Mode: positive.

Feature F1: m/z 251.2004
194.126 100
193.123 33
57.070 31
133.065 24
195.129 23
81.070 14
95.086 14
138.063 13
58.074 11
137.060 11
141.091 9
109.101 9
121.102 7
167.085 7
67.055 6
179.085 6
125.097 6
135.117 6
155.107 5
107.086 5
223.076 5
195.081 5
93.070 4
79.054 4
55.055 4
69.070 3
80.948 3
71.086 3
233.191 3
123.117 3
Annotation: Tentative composition C16H27O2+. RT = 4.4 min

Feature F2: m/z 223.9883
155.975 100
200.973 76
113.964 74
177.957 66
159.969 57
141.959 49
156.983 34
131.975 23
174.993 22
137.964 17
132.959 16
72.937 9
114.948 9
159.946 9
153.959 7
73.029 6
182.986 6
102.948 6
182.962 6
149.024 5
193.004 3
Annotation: Likely inorganic or metal-containing ion. RT = 4.8 min

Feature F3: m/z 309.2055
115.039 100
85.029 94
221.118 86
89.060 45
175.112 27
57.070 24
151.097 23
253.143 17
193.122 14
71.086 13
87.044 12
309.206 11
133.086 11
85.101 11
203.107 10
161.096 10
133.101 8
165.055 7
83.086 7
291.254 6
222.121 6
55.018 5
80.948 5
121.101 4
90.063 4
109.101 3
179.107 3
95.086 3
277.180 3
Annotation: Likely formula C18H28O4 ([M+H]+, ion C18H29O4+). RT = 4.4 min.
Peak formulas, by exact mass: 55.018 C3H3O+ | 57.070 C4H9+ | 71.086 C5H11+ | 83.086 C6H11+ | 85.029 C4H5O2+ | 85.101 C6H13+ | 87.044 C4H7O2+ | 115.039 C5H7O3+ | 133.101 C10H13+ | 151.097 C6H15O4+ | 161.096 C11H13O+ | 165.055 C9H9O3+ | 175.112 C12H15O+ | 193.122 C12H17O2+ | 221.118 C13H17O3+ (C5H12O lost) | 253.143 C14H21O4+ (C4H8 lost) | 309.206 C18H29O4+ (precursor)

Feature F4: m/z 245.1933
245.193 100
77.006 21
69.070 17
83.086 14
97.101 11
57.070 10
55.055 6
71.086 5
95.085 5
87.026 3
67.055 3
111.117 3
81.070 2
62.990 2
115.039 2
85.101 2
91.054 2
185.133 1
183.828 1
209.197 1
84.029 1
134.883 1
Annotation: Likely formula C14H28OS ([M+H]+, ion C14H29OS+). RT = 4.5 min.
Peak formulas, by exact mass: 55.055 C4H7+ | 57.070 C4H9+ | 62.990 CH3OS+ | 67.055 C5H7+ | 69.070 C5H9+ | 71.086 C5H11+ | 77.006 C2H5OS+ | 81.070 C6H9+ | 83.086 C6H11+ | 85.101 C6H13+ | 87.026 C4H7S+ | 95.085 C7H11+ | 97.101 C7H13+ | 111.117 C8H15+ | 245.193 C14H29OS+ (precursor)

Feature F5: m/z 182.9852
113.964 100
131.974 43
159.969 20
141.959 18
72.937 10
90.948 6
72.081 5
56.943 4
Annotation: Likely inorganic or metal-containing ion. RT = 4.4 min

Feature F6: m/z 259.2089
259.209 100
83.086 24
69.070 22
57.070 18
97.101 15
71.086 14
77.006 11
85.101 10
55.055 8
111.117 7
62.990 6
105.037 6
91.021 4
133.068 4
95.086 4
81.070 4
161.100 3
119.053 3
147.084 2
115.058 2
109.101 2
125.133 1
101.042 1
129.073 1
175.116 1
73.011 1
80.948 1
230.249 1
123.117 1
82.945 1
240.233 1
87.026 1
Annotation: Tentative composition C15H31OS+. RT = 4.4 min.
Structure candidates for C15H30OS [M+H]+, most likely first: 1-sulfinylpentadecane, CCCCCCCCCCCCCCC=S=O 0.10 | other 0.90
Peak formulas, by exact mass: 55.055 C4H7+ | 57.070 C4H9+ | 62.990 CH3OS+ | 69.070 C5H9+ | 71.086 C5H11+ | 73.011 C3H5S+ | 77.006 C2H5OS+ | 81.070 C6H9+ | 83.086 C6H11+ | 85.101 C6H13+ | 91.021 C3H7OS+ | 95.086 C7H11+ | 97.101 C7H13+ | 101.042 C5H9S+ | 105.037 C4H9OS+ | 109.101 C8H13+ | 111.117 C8H15+ | 115.058 C6H11S+ | 119.053 C5H11OS+ | 125.133 C9H17+ | 129.073 C7H13S+ | 133.068 C6H13OS+ | 147.084 C7H15OS+ | 161.100 C8H17OS+ (C7H14 lost) | 175.116 C9H19OS+ (C6H12 lost) | 259.209 C15H31OS+ (precursor)

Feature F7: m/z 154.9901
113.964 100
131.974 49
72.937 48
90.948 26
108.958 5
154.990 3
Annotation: Likely inorganic or metal-containing ion. RT = 4.8 min

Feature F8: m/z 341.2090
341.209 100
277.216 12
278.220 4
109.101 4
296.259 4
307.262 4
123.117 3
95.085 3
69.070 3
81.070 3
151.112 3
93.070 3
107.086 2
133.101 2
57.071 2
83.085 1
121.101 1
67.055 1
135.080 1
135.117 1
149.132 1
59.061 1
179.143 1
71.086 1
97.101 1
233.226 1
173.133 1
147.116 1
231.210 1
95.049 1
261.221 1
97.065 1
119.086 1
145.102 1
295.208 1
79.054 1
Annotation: Likely formula C20H30O3 ([M+Na]+, ion C20H30NaO3+). RT = 4.5 min.
Peak formulas, by exact mass: 57.071 C4H9+ | 67.055 C5H7+ | 69.070 C5H9+ | 71.086 C5H11+ | 79.054 C6H7+ | 81.070 C6H9+ | 83.085 C6H11+ | 93.070 C7H9+ | 95.049 C6H7O+ | 95.085 C7H11+ | 97.065 C6H9O+ | 97.101 C7H13+ | 107.086 C8H11+ | 109.101 C8H13+ | 119.086 C9H11+ | 121.101 C9H13+ | 123.117 C9H15+ | 133.101 C10H13+ | 135.080 C9H11O+ | 135.117 C10H15+ | 145.102 C11H13+ | 147.116 C11H15+ | 149.132 C11H17+ | 151.112 C10H15O+ | 173.133 C13H17+ | 179.143 C12H19O+ | 231.210 C17H27+ | 261.221 C18H29O+ (C2HNaO2 lost) | 277.216 C18H29O2+ (C2HNaO lost) | 341.209 C20H30NaO3+ (precursor)

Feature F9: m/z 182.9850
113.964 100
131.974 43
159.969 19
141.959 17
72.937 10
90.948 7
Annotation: Likely inorganic or metal-containing ion. RT = 4.8 min

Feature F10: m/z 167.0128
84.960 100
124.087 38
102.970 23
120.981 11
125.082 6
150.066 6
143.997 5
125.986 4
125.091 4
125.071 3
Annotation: Reads as calcium adduct ion (CaC5H7N2O2+). RT = 4.4 min

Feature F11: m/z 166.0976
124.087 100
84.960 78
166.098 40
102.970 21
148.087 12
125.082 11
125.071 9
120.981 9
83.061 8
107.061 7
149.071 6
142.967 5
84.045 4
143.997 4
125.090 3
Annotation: Tentative composition C8H12N3O+. RT = 4.5 min.
Structure candidates for C8H11N3O [M+H]+, most likely first: N-(4,6-dimethylpyrimidin-2-yl)acetamide, CC(=O)Nc1nc(C)cc(C)n1 0.04 | 1-(4,6-dimethyl-1,3,5-triazin-2-yl)propan-2-one, CC(=O)Cc1nc(C)nc(C)n1 0.03 | N-(2,6-dimethylpyrimidin-4-yl)acetamide, CC(=O)Nc1cc(C)nc(C)n1 (in silico) 0.03 | other 0.90
Peak formulas, by exact mass: 83.061 C4H7N2+ (C4H5NO lost) | 84.045 C4H6NO+ (C4H6N2 lost) | 107.061 C6H7N2+ (C2H5NO lost) | 124.087 C6H10N3+ (C2H2O lost) | 125.071 C6H9N2O+ (C2H3N lost) | 148.087 C8H10N3+ (H2O lost) | 149.071 C8H9N2O+ (NH3 lost) | 166.098 C8H12N3O+ (precursor)

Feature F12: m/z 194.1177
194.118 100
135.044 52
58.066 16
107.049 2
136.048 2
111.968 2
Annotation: Likely formula C11H16NO2 ([M]+, ion C11H16NO2+). RT = 4.6 min.
Structure candidates for C11H16NO2 [M]+, most likely first: (4-carboxyphenyl)methyl-trimethylazanium, C[N+](C)(C)Cc1ccc(C(=O)O)cc1 0.57 | (3-carboxyphenyl)methyl-trimethylazanium, C[N+](C)(C)Cc1cccc(C(=O)O)c1 0.06 | other 0.37
Peak formulas, by exact mass: 58.066 C3H8N+ | 107.049 C7H7O+ (C4H9NO lost) | 135.044 C8H7O2+ (C3H9N lost) | 194.118 C11H16NO2+ (precursor)

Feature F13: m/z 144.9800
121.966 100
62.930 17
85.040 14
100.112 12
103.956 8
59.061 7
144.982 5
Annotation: Unknown. RT = 4.6 min

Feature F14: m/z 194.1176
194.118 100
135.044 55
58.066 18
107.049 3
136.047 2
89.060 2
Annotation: Likely formula C11H16NO2 ([M]+, ion C11H16NO2+). RT = 4.4 min.
Structure candidates for C11H16NO2 [M]+, most likely first: (4-carboxyphenyl)methyl-trimethylazanium, C[N+](C)(C)Cc1ccc(C(=O)O)cc1 0.57 | (3-carboxyphenyl)methyl-trimethylazanium, C[N+](C)(C)Cc1cccc(C(=O)O)c1 0.06 | other 0.37
Peak formulas, by exact mass: 58.066 C3H8N+ | 107.049 C7H7O+ (C4H9NO lost) | 135.044 C8H7O2+ (C3H9N lost) | 194.118 C11H16NO2+ (precursor)

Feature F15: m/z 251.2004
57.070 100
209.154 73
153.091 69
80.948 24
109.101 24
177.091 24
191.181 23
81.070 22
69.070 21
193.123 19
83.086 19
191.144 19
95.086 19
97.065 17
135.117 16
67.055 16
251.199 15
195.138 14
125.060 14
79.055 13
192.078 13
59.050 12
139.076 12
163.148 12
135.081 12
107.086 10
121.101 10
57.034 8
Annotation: Likely formula C16H26O2 ([M+H]+, ion C16H27O2+). RT = 4.6 min.
Structure candidates for C16H26O2 [M+H]+, most likely first: Sclareolide, CC1(C)CCCC2(C)C1CCC1(C)OC(=O)CC12 0.17 | other 0.83
Peak formulas, by exact mass: 57.034 C3H5O+ | 57.070 C4H9+ | 59.050 C3H7O+ | 67.055 C5H7+ | 69.070 C5H9+ | 79.055 C6H7+ | 81.070 C6H9+ | 83.086 C6H11+ | 95.086 C7H11+ | 97.065 C6H9O+ | 107.086 C8H11+ | 109.101 C8H13+ | 121.101 C9H13+ | 125.060 C7H9O2+ | 135.081 C9H11O+ | 135.117 C10H15+ | 139.076 C8H11O2+ | 153.091 C9H13O2+ (C7H14 lost) | 163.148 C12H19+ (C4H8O2 lost) | 191.144 C13H19O+ (C3H8O lost) | 191.181 C14H23+ (C2H4O2 lost) | 193.123 C12H17O2+ (C4H10 lost) | 195.138 C12H19O2+ (C4H8 lost) | 209.154 C13H21O2+ (C3H6 lost) | 251.199 C16H27O2+ (precursor)

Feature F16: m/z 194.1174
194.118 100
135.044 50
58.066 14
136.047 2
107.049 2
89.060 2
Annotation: Likely formula C11H16NO2 ([M]+, ion C11H16NO2+). RT = 4.8 min.
Structure candidates for C11H16NO2 [M]+, most likely first: (4-carboxyphenyl)methyl-trimethylazanium, C[N+](C)(C)Cc1ccc(C(=O)O)cc1 0.57 | (3-carboxyphenyl)methyl-trimethylazanium, C[N+](C)(C)Cc1cccc(C(=O)O)c1 0.06 | other 0.37
Peak formulas, by exact mass: 58.066 C3H8N+ | 107.049 C7H7O+ (C4H9NO lost) | 135.044 C8H7O2+ (C3H9N lost) | 194.118 C11H16NO2+ (precursor)

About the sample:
Source given for the study: environmental samples
Instrument: Q Exactive
Preparation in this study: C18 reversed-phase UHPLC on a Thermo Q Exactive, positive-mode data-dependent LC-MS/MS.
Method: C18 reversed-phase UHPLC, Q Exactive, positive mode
Study: EMP 500 Metabolomics
